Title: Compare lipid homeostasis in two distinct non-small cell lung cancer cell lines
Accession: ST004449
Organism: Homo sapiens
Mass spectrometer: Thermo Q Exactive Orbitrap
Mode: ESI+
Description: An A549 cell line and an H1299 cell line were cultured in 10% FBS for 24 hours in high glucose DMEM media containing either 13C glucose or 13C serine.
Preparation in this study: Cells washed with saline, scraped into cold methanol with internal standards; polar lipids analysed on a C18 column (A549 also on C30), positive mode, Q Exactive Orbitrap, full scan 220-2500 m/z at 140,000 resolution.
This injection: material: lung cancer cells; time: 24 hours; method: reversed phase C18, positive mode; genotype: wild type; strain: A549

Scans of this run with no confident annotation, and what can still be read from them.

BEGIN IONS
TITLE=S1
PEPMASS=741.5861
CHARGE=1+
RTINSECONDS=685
86.0962 9 C5H12N+
146.9814 5
184.0730 100 C5H15NO4P+
185.0765 4
END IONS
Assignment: Likely the lipid SM 37:3;O2 (C42H81N2O6P, [M+H]+). Confidence 0.84.

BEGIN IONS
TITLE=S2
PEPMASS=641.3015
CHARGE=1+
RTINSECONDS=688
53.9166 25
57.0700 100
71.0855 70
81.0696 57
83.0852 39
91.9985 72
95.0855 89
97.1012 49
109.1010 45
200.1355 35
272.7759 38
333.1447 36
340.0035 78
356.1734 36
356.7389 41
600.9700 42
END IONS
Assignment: Fragments with one fitting formula: 109.1010 C8H13+, 97.1012 C7H13+, 95.0855 C7H11+, 83.0852 C6H11+, 81.0696 C6H9+, 71.0855 C5H11+, 57.0700 C4H9+. No formula scored well. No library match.

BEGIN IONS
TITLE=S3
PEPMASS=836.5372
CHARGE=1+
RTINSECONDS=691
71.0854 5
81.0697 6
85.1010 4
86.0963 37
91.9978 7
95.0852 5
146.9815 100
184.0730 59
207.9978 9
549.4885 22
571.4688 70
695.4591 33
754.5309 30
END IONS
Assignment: Fragments with one fitting formula: 86.0963 C5H12N+, 81.0697 C6H9+. No formula scored well. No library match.

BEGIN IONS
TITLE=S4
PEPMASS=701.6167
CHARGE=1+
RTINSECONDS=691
57.0701 4 C4H9+
81.0698 8 C6H9+
95.0854 7 C7H11+
97.1014 6 C7H13+
105.0698 24 C8H9+
117.0693 13 C9H9+
122.0959 4 C8H12N+
131.0854 14 C10H11+
135.1170 5 C10H15+
145.1008 8 C11H13+
184.0731 7
187.1476 5 C14H19+
355.2986 15 C25H39O+
367.2975 7 C26H39O+
384.3250 100 C26H42NO+
401.3520 42 C26H45N2O+
560.5244 37 C36H68N2O2+•
665.5944 7 C44H77N2O2+ (loss of 2 H2O)
END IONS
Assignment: Best ion formula, uncertain: C44H81N2O4+. Confidence 0.67.
Candidates for C44H80N2O4 [M+H]+, with the chance of each: CCCCCCC(O)CCCCCCCCCCC(=O)NCc1cccc(CNC(=O)CCCCCCCCCCC(O)CCCCCC)c1, p=0.32 | other, p=0.68

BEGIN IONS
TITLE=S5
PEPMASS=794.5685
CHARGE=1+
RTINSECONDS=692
86.0963 8 C5H12N+
104.1070 4 C5H14NO+
184.0731 100 C5H15NO4P+
609.5620 11
END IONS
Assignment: Best ion formula, uncertain: C45H81NO8P+.

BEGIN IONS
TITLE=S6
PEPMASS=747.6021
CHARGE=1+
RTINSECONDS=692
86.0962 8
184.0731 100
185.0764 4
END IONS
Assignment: Fragments with one fitting formula: 86.0962 C5H12N+. Tentative formulas, best first: C41H84N2O7P+ (score 0.21, explains 94%). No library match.

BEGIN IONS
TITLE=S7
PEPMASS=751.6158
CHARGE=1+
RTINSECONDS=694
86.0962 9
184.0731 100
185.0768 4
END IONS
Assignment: Fragments with one fitting formula: 86.0962 C5H12N+. Tentative formulas, best first: C42H84N2NaO7+ (score 0.09, explains 94%). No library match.

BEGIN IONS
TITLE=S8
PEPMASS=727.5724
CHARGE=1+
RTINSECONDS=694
86.0962 30 C5H12N+
146.9815 41 C2H5NaO4P+
184.0731 100
522.5255 8 C34H68NO2+
544.5043 54 C34H67NNaO2+ (loss of C5H14NO4P)
586.5374 12
668.4961 34 C36H72NNaO6P+ (loss of C3H9N)
END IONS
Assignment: Best ion formula, uncertain: C39H81N2NaO6P+. This scan alone may not settle the call. Confidence 0.87.

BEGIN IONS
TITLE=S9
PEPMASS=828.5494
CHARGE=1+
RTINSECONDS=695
67.0541 4 C5H7+
71.0853 6 C5H11+
81.0697 7 C6H9+
86.0962 44 C5H12N+
95.0851 5 C7H11+
146.9814 94 C2H5NaO4P+
184.0724 14
441.2372 4 C21H39NaO6P+
623.5027 11 C41H67O4+
645.4830 100
769.4728 8
END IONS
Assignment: C46H80NNaO8P+; most likely C46H80NO8P as [M+Na]+. No structure assigned. Likely class: Glycerophospholipids. Confidence 0.87.

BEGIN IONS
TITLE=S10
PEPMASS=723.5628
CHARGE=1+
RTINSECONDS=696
86.0962 7 C5H12N+
184.0731 100 C5H15NO4P+
END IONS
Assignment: Best ion formula, uncertain: C38H80N2O8P+. Confidence 0.65.

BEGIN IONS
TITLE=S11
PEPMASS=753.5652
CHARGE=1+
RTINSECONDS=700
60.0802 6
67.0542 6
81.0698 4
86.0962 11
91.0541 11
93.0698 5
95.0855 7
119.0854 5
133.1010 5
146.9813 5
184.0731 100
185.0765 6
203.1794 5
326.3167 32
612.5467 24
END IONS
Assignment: Precursor loses C2H8NO4P to 612.5467. Fragments with one fitting formula: 119.0854 C9H11+, 95.0855 C7H11+, 91.0541 C7H7+, 86.0962 C5H12N+, 67.0542 C5H7+, 60.0802 C3H10N+. No formula scored well. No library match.

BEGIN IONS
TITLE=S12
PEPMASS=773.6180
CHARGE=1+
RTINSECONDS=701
86.0962 9 C5H12N+
184.0730 100 C5H15NO4P+
END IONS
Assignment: Likely the lipid SM 38:2;O3 (C43H85N2O7P, [M+H]+). Confidence 0.87.

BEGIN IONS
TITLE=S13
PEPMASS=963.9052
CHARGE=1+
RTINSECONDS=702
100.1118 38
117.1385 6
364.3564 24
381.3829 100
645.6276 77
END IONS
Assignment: Fragments with one fitting formula: 117.1385 C6H17N2+, 100.1118 C6H14N+. No formula scored well. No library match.

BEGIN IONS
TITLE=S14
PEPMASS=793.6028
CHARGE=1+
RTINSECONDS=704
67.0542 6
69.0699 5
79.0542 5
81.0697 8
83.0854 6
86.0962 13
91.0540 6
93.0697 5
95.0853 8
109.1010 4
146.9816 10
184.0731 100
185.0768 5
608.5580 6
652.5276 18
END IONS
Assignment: Fragments with one fitting formula: 95.0853 C7H11+, 93.0697 C7H9+, 91.0540 C7H7+, 86.0962 C5H12N+, 83.0854 C6H11+, 81.0697 C6H9+, 79.0542 C6H7+, 67.0542 C5H7+. No formula scored well. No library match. The spectrum may be mixed.

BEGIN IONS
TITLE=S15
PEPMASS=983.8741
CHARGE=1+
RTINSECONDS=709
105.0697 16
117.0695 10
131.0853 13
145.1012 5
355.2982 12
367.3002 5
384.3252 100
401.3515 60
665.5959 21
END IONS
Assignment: Fragments with one fitting formula: 131.0853 C10H11+, 117.0695 C9H9+, 105.0697 C8H9+. No formula scored well. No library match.

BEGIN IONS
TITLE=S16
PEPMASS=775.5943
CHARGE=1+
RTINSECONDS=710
86.0963 9 C5H12N+
184.0731 100 C5H15NO4P+
END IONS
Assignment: Best ion formula, uncertain: C42H84N2O8P+. This ion alone may not settle the call. Confidence 0.71.
